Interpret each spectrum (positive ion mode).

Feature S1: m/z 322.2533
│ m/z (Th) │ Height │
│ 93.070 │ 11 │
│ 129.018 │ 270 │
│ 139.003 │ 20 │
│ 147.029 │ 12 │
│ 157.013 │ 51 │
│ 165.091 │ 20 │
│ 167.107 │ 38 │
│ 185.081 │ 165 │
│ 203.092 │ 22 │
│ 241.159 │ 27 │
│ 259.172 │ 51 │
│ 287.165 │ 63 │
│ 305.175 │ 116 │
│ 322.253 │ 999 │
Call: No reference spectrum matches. Formula: undetermined. Retention 539 s.

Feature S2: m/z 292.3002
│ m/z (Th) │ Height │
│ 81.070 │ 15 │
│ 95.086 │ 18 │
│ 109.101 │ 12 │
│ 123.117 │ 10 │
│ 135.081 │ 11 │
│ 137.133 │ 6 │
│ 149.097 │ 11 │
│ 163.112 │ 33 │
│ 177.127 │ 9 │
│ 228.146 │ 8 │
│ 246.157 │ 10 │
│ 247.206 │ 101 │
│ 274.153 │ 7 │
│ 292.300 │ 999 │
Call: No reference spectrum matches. Formula: undetermined. Small ions: 137.133 C10H17+, 123.117 C9H15+, 109.101 C8H13+, 95.086 C7H11+, 81.070 C6H9+. Retention 544 s.

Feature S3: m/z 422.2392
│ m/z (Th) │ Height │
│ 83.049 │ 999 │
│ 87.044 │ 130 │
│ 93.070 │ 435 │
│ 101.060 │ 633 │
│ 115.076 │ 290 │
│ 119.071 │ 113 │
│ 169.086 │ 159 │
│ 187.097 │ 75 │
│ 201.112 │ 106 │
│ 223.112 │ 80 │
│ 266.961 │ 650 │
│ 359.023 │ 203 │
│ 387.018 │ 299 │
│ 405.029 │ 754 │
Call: Tentative composition C19H36NO9+. Retention 544 s.
Fragment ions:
  83.049 C5H7O+
  87.044 C4H7O2+
  93.070 C7H9+
  101.060 C5H9O2+
  115.076 C6H11O2+
  119.071 C5H11O3+
  169.086 C9H13O3+
  187.097 C9H15O4+
  201.112 C10H17O4+
  223.112 C16H15O+

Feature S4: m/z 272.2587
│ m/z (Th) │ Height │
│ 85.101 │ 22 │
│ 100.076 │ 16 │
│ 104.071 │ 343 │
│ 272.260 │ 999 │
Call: [M+H]+ of C16H33NO2; probably 2-(Dodecyldimethylammonio)acetate, CCCCCCCCCCCC[N+](C)(C)CC(=O)[O-] or a near isomer. Class: Carboxylic acids and derivatives. Retention 545 s.
Fragment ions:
  85.101 C6H13+
  100.076 C5H10NO+
  104.071 C4H10NO2+
  272.260 C16H34NO2+ precursor
Structure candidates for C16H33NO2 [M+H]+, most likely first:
  0.79 2-(Dodecyldimethylammonio)acetate, CCCCCCCCCCCC[N+](C)(C)CC(=O)[O-]
  0.21 something else

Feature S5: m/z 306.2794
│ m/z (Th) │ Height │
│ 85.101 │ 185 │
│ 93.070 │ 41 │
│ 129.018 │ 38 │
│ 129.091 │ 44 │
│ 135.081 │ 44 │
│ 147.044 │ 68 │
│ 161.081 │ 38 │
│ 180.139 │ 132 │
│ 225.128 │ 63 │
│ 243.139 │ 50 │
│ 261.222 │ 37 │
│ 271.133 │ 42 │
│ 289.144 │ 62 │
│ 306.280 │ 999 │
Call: Ion formula C20H36NO+; adduct and structure open. Retention 547 s.

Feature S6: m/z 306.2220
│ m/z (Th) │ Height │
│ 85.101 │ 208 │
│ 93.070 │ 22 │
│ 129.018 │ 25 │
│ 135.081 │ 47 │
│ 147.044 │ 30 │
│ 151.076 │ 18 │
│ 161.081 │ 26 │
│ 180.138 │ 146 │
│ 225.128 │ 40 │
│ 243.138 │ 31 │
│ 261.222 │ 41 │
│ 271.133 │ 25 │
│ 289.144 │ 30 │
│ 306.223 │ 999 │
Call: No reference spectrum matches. Formula: undetermined. Small ions: 93.070 C7H9+, 85.101 C6H13+. Retention 548 s.

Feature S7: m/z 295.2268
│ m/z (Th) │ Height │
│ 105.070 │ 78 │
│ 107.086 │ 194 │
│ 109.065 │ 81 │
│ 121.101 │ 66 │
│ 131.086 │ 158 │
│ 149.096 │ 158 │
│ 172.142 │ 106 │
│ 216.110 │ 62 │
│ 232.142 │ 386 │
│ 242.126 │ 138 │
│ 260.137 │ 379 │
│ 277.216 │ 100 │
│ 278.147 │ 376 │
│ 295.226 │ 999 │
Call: Ion formula C18H31O3+; adduct and structure open. Retention 551 s.

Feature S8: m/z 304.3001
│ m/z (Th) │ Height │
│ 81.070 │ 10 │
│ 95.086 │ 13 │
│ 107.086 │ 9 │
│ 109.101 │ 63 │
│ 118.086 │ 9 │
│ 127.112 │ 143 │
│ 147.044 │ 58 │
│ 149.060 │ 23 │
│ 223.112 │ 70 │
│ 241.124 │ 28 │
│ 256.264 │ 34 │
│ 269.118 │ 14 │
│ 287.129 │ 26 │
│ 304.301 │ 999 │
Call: Tentative composition C21H38N+. A better scan would help confirm this. Retention 555 s.

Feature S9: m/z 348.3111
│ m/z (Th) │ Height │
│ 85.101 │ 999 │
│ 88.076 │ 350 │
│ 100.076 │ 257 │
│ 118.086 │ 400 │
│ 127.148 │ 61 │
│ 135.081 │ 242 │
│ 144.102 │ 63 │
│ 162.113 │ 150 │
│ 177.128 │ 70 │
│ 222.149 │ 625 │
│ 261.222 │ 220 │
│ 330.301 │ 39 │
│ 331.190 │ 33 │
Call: C19H42NO4+; most likely C19H41NO4 as [M+H]+. No structure assigned. Retention 555 s.
Fragment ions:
  85.101 C6H13+
  88.076 C4H10NO+
  100.076 C5H10NO+
  118.086 C5H12NO2+
  127.148 C9H19+
  135.081 C9H11O+
  144.102 C7H14NO2+
  162.113 C7H16NO3+
  177.128 C12H17O+
Structure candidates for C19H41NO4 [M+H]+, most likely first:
  0.27 1-[bis(2-hydroxyethyl)amino]-3-dodecoxypropan-2-ol, CCCCCCCCCCCCOCC(O)CN(CCO)CCO
  0.73 something else

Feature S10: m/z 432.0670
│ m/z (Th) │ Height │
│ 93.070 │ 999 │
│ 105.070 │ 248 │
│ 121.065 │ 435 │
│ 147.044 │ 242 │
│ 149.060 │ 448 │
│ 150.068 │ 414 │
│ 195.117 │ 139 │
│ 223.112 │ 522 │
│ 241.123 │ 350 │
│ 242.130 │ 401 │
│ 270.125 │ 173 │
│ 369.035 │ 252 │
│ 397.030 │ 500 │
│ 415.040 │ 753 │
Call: Tentative composition C18H19BrN5O3+. Retention 559 s.
Fragment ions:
  93.070 C7H9+
  105.070 C8H9+
  121.065 C8H9O+
  147.044 C9H7O2+
  149.060 C9H9O2+
  150.068 C9H10O2+•
  195.117 C15H15+
  369.035 C17H14BrN4O+
  397.030 C18H14BrN4O2+
  415.040 C18H16BrN4O3+

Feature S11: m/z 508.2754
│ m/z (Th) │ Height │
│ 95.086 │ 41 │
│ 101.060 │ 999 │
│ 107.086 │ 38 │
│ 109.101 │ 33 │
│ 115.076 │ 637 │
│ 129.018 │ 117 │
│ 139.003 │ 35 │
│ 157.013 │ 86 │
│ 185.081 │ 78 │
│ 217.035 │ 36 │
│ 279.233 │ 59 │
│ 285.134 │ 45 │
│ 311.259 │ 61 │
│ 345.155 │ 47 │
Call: C23H42NO11+; most likely C23H38O11 as [M+NH4]+. No structure assigned. Class: Carboxylic acids and derivatives. Retention 560 s.
Fragment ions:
  95.086 C7H11+
  101.060 C5H9O2+
  115.076 C6H11O2+
  129.018 C5H5O4+
  157.013 C6H5O5+
  185.081 C9H13O4+
  279.233 C18H31O2+
  285.134 C14H21O6+
  311.259 C19H35O3+
  345.155 C16H25O8+

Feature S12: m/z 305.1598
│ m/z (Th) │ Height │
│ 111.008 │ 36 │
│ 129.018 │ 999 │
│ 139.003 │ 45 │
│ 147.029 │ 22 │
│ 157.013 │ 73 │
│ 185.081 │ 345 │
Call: Tentatively 5-butoxy-3-butoxycarbonyl-3-hydroxy-5-oxopentanoic acid, CCCCOC(=O)CC(O)(CC(=O)O)C(=O)OCCCC or a related isomer (C14H24O7, [M+H]+). Class: Carboxylic acids and derivatives. Retention 560 s.
Fragment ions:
  129.018 C5H5O4+
  157.013 C6H5O5+
  185.081 C9H13O4+
Structure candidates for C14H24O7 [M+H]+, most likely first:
  0.31 5-butoxy-3-butoxycarbonyl-3-hydroxy-5-oxopentanoic acid, CCCCOC(=O)CC(O)(CC(=O)O)C(=O)OCCCC
  0.22 1,3-Dibutyl citrate, CCCCOC(=O)CC(O)(CC(=O)OCCCC)C(=O)O
  0.03 CCCCOC(=O)CC(O)(CC(=O)OCC)C(=O)OCC
  0.44 something else

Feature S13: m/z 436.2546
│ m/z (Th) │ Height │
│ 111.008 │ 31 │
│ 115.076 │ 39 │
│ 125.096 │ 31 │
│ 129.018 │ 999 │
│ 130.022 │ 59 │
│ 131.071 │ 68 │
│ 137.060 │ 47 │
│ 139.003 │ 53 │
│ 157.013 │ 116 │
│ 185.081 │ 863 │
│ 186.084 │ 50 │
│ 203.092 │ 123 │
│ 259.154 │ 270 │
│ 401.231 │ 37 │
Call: Tentatively CCCCOC(=O)COC(=O)CC(O)(CC(=O)OCCCC)C(=O)OCCCC or a related isomer (C20H34O9, [M+NH4]+). Class: Carboxylic acids and derivatives. Retention 560 s.
Fragment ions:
  129.018 C5H5O4+
  131.071 C6H11O3+
  137.060 C8H9O2+
  157.013 C6H5O5+
  185.081 C9H13O4+
  203.092 C9H15O5+
  259.154 C13H23O5+
Structure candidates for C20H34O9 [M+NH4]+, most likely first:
  0.14 CCCCOC(=O)COC(=O)CC(O)(CC(=O)OCCCC)C(=O)OCCCC
  0.06 CCCCOC(=O)COC(=O)C(O)(CC(=O)OCCCC)CC(=O)OCCCC
  0.80 something else

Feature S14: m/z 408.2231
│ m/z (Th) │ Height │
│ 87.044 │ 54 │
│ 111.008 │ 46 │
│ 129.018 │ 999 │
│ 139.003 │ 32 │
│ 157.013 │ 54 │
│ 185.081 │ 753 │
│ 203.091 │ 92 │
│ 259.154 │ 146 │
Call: Tentatively CCCCOC(=O)CC(O)(CC(=O)OCC(=O)OCC)C(=O)OCCCC or a related isomer (C18H30O9, [M+NH4]+). Class: Carboxylic acids and derivatives. Retention 561 s.
Fragment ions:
  87.044 C4H7O2+
  111.008 C5H3O3+
  129.018 C5H5O4+
  157.013 C6H5O5+
  185.081 C9H13O4+
  203.091 C9H15O5+
  259.154 C13H23O5+
Structure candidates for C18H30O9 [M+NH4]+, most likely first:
  0.09 CCCCOC(=O)CC(O)(CC(=O)OCC(=O)OCC)C(=O)OCCCC
  0.07 CCCCOC(=O)CC(O)(CC(=O)OCCCC)C(=O)OCC(=O)OCC
  0.06 CCCCOC(=O)CC(O)(CC(=O)OCCCC(=O)O)C(=O)OCCCC (in silico)
  0.04 CCCCOC(=O)CC(CC(=O)OCCCC)(OC(=O)OCC)C(=O)OC
  0.74 something else

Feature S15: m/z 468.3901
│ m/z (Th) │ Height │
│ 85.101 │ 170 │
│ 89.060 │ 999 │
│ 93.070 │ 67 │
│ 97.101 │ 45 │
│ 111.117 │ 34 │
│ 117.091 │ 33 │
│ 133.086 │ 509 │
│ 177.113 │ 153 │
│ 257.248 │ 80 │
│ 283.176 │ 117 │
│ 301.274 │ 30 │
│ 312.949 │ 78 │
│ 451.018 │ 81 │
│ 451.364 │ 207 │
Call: C24H54NO7+; most likely C24H50O7 as [M+NH4]+. No structure assigned. Class: Organooxygen compounds. Retention 563 s.
Fragment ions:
  85.101 C6H13+
  93.070 C7H9+
  97.101 C7H13+
  257.248 C16H33O2+
  283.176 C12H27O7+
  451.364 C24H51O7+
Structure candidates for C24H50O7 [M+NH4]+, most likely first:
  0.38 Hexaethylene glycol monododecyl ether, CCCCCCCCCCCCOCCOCCOCCOCCOCCOCCO
  0.05 CCCCCCCCCCC(C)OCCOCCOCCOCCOCCOCCO (in silico)
  0.57 something else

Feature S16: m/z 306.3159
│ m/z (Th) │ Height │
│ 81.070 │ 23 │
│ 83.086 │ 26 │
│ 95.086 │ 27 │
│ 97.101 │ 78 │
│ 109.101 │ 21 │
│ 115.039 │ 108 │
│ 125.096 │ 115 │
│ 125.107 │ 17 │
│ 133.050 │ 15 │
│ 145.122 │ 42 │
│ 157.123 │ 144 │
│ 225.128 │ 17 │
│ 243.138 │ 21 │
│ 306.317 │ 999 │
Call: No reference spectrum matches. Formula: undetermined. Small ions: 109.101 C8H13+, 97.101 C7H13+, 95.086 C7H11+, 83.086 C6H11+, 81.070 C6H9+. Retention 568 s.

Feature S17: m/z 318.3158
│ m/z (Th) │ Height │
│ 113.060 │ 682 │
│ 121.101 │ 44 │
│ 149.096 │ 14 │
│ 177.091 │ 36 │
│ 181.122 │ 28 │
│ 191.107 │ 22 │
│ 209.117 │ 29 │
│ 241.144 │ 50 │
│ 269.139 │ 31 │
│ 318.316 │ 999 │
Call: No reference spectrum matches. Formula: undetermined. Small ions: 121.101 C9H13+, 113.060 C6H9O2+. Retention 569 s.

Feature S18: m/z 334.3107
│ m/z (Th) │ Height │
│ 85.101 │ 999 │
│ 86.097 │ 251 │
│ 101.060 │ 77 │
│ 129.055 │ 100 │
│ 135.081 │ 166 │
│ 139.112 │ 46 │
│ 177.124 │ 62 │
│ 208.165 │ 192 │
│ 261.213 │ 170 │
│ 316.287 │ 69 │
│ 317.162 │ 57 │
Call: Tentative composition C22H40NO+. Retention 571 s.
Fragment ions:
  85.101 C6H13+
  86.097 C5H12N+
  135.081 C9H11O+
  139.112 C9H15O+

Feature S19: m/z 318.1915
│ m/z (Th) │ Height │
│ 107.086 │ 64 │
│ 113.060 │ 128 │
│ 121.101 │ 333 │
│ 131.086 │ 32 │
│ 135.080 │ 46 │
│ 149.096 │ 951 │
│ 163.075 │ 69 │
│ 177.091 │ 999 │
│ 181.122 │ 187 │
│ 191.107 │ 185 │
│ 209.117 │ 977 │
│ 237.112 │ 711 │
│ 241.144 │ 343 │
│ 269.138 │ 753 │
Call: C15H28NO6+; most likely C15H24O6 as [M+NH4]+. No structure assigned. Retention 572 s.
Fragment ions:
  107.086 C8H11+
  113.060 C6H9O2+
  121.101 C9H13+
  135.080 C9H11O+
  149.096 C10H13O+
  163.075 C10H11O2+
  181.122 C11H17O2+
  191.107 C12H15O2+
  209.117 C12H17O3+
  237.112 C13H17O4+
  241.144 C13H21O4+
  269.138 C14H21O5+

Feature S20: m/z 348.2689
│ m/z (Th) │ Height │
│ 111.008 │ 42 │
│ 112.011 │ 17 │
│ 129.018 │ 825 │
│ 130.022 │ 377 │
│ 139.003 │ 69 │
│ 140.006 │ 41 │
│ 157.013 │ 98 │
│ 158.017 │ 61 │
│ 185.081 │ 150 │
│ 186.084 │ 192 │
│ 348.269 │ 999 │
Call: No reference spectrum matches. Formula: undetermined. Small ions: 129.018 C5H5O4+, 111.008 C5H3O3+. Retention 578 s.

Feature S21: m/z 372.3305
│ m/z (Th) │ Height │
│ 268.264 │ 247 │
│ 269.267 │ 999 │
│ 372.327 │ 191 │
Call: Tentative composition C21H43N2O3+. What was isolated is the M+1 isotope of that ion. Retention 579 s.

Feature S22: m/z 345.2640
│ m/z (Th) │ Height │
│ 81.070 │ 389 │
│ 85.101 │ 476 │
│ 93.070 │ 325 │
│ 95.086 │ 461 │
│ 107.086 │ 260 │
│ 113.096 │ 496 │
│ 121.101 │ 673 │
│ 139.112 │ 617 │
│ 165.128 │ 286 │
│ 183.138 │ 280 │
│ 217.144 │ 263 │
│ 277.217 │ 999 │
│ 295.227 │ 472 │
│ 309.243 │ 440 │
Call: Tentatively the lipid FA 18:1;O3 methyl ester (C19H36O5, [M+H]+). Retention 581 s.
Fragment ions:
  81.070 C6H9+
  85.101 C6H13+
  93.070 C7H9+
  95.086 C7H11+
  107.086 C8H11+
  113.096 C7H13O+
  121.101 C9H13+
  139.112 C9H15O+
  165.128 C11H17O+
  183.138 C11H19O2+
  217.144 C11H21O4+
  277.217 C18H29O2+
  295.227 C18H31O3+
  309.243 C19H33O3+

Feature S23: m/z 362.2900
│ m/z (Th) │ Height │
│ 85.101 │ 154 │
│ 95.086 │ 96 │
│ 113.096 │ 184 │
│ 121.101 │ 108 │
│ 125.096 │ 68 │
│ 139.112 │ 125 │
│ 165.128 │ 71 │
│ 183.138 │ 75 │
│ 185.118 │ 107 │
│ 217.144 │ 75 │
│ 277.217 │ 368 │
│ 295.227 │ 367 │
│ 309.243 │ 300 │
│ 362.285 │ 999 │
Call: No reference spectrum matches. Ranked ion formulas (unconfirmed): C19H40NO5+ 0.80. Assuming C19H40NO5+: assigned ions: 309.243 C19H33O3+, 295.227 C18H31O3+, 277.217 C18H29O2+, 217.144 C11H21O4+, 185.118 C10H17O3+, 183.138 C11H19O2+, 165.128 C11H17O+, 139.112 C9H15O+, 125.096 C8H13O+, 121.101 C9H13+, 113.096 C7H13O+, 95.086 C7H11+, 85.101 C6H13+. Retention 582 s.

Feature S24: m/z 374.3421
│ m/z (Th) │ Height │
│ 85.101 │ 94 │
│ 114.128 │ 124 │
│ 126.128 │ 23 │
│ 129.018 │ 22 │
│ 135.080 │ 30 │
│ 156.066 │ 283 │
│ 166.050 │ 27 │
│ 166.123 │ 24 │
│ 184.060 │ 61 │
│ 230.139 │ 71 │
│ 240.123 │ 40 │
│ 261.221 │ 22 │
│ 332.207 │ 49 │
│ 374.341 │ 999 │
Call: C25H44NO+; most likely C25H43NO as [M+H]+. No structure assigned. Retention 586 s.

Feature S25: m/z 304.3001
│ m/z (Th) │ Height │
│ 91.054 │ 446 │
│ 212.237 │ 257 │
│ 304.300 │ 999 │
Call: Benzododecinium, CCCCCCCCCCCC[N+](C)(C)Cc1ccccc1 or a close isomer (C21H38N, [M]+). Class: Benzene and substituted derivatives. Retention 588 s.
Fragment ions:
  91.054 C7H7+
  212.237 C14H30N+
  304.300 C21H38N+ precursor
Structure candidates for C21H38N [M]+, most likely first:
  0.97 Benzododecinium, CCCCCCCCCCCC[N+](C)(C)Cc1ccccc1
  0.03 something else

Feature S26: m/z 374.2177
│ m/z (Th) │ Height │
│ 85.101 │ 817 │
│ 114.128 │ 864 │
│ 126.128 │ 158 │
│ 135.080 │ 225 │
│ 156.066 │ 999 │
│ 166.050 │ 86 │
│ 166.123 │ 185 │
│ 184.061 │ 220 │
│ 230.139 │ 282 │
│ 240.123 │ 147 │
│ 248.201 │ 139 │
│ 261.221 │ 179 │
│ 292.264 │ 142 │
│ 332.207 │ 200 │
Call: C18H32NO7+; most likely C18H31NO7 as [M+H]+. No structure assigned. Retention 588 s.
Fragment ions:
  85.101 C6H13+
  114.128 C7H16N+
  126.128 C8H16N+
  135.080 C9H11O+
  156.066 C7H10NO3+
  166.050 C8H8NO3+
  166.123 C10H16NO+
  184.061 C8H10NO4+
  230.139 C11H20NO4+
  240.123 C12H18NO4+
  248.201 C16H26NO+
  332.207 C16H30NO6+

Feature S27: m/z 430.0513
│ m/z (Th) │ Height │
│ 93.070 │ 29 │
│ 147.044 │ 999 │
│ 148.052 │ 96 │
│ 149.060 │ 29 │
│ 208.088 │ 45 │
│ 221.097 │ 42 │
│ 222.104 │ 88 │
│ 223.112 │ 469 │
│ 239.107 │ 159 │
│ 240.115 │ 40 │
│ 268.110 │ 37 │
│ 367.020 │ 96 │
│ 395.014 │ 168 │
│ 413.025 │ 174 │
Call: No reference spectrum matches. Formula: undetermined. Precursor loses NH3 to 413.025, H2O + NH3 to 395.014. Retention 589 s.

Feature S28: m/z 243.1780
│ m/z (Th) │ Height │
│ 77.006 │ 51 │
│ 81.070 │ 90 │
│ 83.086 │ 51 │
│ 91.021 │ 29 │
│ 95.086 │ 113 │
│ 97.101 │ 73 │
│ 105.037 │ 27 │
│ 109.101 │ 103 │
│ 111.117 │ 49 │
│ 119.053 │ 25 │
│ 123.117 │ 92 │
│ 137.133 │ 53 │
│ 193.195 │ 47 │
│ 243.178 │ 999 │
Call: C14H27OS+; most likely C14H26OS as [M+H]+. No structure assigned. Retention 592 s.
Fragment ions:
  77.006 C2H5OS+
  81.070 C6H9+
  83.086 C6H11+
  91.021 C3H7OS+
  95.086 C7H11+
  97.101 C7H13+
  105.037 C4H9OS+
  109.101 C8H13+
  111.117 C8H15+
  119.053 C5H11OS+
  123.117 C9H15+
  137.133 C10H17+
  193.195 C14H25+
  243.178 C14H27OS+ precursor

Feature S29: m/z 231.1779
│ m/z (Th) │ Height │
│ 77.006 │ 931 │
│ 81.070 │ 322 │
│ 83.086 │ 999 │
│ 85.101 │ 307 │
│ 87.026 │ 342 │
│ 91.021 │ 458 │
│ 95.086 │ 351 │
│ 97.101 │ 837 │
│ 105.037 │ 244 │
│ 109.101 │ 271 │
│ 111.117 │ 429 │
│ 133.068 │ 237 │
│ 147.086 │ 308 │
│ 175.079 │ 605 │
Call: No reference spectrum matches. Ranked ion formulas (unconfirmed): C13H27OS+ 0.59. If right, neutral C13H26OS, [M+H]+. Assuming C13H27OS+: peaks explained: 133.068 C6H13OS+, 111.117 C8H15+, 109.101 C8H13+, 105.037 C4H9OS+, 97.101 C7H13+, 95.086 C7H11+, 91.021 C3H7OS+, 87.026 C4H7S+, 85.101 C6H13+, 83.086 C6H11+, 81.070 C6H9+, 77.006 C2H5OS+. Retention 596 s.

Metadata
Source given for the study: environmental samples
Instrument: Q Exactive
Study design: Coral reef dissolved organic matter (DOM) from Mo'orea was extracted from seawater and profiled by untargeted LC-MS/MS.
Material: seawater DOM (PPL extract)
Method: Q Exactive LC-MS/MS, PPL extract
Setting: coral reef, Mo'orea
Data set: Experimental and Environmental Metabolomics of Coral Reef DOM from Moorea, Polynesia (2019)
